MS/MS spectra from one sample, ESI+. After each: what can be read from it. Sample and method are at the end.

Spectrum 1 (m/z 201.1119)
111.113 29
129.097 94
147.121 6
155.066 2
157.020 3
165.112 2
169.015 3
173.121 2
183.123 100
Best ion formula, uncertain: C10H17O4+. A better scan would help confirm this. Much of the strong signal is not assigned to this ion. Retention time: 7.1 min.

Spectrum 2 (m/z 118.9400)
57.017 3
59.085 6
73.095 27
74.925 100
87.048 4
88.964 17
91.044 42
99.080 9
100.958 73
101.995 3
Likely inorganic or metal-containing ion. A better scan would help confirm this. Estimated probability 0.78. Retention time: 7.1 min.

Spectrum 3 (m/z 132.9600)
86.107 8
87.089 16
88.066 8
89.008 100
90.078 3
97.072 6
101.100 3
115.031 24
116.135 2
Likely inorganic or metal-containing ion. A better scan would help confirm this. Estimated probability 0.78. Retention time: 7.2 min.

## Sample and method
Mass spectrometer: LTQ Orbitrap Velos (Thermo Scientific)
Sample: run type: pooled QC
Title: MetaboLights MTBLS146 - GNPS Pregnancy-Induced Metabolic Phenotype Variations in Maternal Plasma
